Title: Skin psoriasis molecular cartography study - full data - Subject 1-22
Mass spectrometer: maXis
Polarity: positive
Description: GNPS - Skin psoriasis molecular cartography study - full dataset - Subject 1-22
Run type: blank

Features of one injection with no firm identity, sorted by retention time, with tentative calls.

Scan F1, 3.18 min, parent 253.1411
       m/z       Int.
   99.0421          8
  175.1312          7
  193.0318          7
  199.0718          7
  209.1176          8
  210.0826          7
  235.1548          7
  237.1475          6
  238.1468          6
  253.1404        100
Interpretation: Tentative composition C12H22NaO4+. A better scan would help confirm this.

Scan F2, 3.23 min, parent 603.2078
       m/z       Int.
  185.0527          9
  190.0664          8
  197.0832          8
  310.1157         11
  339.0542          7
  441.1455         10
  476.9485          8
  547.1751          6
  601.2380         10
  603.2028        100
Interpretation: Tentative composition C28H36NaO13+. A better scan would help confirm this.

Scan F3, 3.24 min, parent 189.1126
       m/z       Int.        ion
   97.1026          7
  109.1060          4
  111.0813          3 C7H11O+ (C2H6O3 lost)
  125.0956         23 C8H13O+ (CH2O2 + H2O lost)
  127.0707          3
  143.1041          5
  165.1133          3
  166.0597          5
  171.1005         30 C9H15O3+ (H2O lost)
  189.1125        100 precursor
Interpretation: Tentatively Azelaic acid, O=C(O)CCCCCCCC(=O)O (C9H16O4, [M+H]+). Likely class: Fatty Acyls. A better scan would help confirm this.
Candidates for C9H16O4 [M+H]+, with the chance of each: Azelaic acid, O=C(O)CCCCCCCC(=O)O: 66% | none of these: 34%

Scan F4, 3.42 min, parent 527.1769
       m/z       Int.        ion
  181.0501        100  C9H9O4+
  185.0817         23 C9H13O4+
  199.0600         15 C9H11O5+
  227.1020          4
  241.0720          5 C11H13O6+
  293.1842          4
  325.0927         10 C15H17O8+
  343.1022          6 C15H19O9+
  344.1129          5
  358.2003          4
Interpretation: [M+H]+ of C24H30O13; a weak lead is COc1cc(C(=O)OCC2OC(Oc3cc(OC)c(OC)c(OC)c3)C(O)C(O)C2O)cc(OC)c1O or something close to it.
Candidates for C24H30O13 [M+H]+, with the chance of each: COc1cc(C(=O)OCC2OC(Oc3cc(OC)c(OC)c(OC)c3)C(O)C(O)C2O)cc(OC)c1O: 24% | COc1cc(OC)c(OC2OC(COC(=O)c3cc(OC)c(O)c(OC)c3)C(O)C(O)C2O)c(OC)c1 (in silico): 6% | none of these: 70%

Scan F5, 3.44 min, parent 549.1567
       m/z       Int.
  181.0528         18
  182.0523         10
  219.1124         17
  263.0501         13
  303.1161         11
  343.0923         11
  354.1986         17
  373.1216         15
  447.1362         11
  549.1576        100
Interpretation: Ion formula C24H30NaO13+; adduct and structure open. This ion alone may not settle the call.

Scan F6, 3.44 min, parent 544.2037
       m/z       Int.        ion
   95.0139         18
  155.0769         11
  181.0517        100 C12H7NO+•
  182.0531         12
  185.0796         21 C9H13O4+
  199.0629         15 C12H9NO2+•
  295.1844         11
  325.0941         16
  343.1040         28 C15H19O9+
  525.3015         13
Interpretation: Tentative composition C24H34NO13+.

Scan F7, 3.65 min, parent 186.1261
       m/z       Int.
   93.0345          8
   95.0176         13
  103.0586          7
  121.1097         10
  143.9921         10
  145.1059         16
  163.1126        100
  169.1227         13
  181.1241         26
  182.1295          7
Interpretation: No confident match or formula.

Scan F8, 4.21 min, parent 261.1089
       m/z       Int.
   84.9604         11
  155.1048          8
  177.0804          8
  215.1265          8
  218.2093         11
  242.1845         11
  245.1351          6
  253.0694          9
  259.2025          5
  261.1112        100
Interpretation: Tentative composition C13H18NaO4+. A better scan would help confirm this.

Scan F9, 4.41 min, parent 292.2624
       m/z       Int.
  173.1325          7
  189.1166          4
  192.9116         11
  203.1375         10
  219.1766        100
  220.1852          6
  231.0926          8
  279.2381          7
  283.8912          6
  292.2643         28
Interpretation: Tentative composition C19H34NO+. A better scan would help confirm this. Some main peaks are unassigned, so the spectrum may be mixed.

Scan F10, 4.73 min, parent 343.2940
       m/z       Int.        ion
  142.0994         12
  163.0749         12 C10H11O2+
  189.1374         12
  240.2308        100 C15H30NO+
  241.2348         12
  262.1353          7
  299.0442          7
  305.0764          6
  308.1973          5
  326.0170          7
Interpretation: Ion formula C19H39N2O3+; adduct and structure open. Likely class: Carboxylic acids and derivatives. A better scan would help confirm this.

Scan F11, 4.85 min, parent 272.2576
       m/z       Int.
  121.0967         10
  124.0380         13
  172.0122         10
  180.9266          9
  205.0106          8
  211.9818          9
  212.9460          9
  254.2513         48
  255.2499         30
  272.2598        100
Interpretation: Tentative composition C16H34NO2+.

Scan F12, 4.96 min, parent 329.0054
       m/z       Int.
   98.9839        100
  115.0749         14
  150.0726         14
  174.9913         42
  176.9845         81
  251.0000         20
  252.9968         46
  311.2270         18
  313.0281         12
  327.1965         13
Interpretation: Tentative composition C9H19Cl3O4P+. What was isolated is the M+2 isotope of that ion.

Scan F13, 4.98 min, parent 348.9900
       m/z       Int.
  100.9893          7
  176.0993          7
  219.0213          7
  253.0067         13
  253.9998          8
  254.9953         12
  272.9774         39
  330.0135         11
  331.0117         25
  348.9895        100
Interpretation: Ion formula C9H18Cl3NaO4P+; adduct and structure open. This ion alone may not settle the call.

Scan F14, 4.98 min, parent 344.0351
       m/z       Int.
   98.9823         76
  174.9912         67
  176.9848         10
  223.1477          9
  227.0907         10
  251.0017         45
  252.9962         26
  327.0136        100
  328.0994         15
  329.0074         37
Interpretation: Tentative composition C9H22Cl3NO4P+. This ion alone may not settle the call.

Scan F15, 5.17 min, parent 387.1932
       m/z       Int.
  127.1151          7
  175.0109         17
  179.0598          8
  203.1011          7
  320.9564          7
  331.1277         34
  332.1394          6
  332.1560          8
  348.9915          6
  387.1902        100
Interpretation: Tentative composition C21H27N2O5+. A better scan would help confirm this.
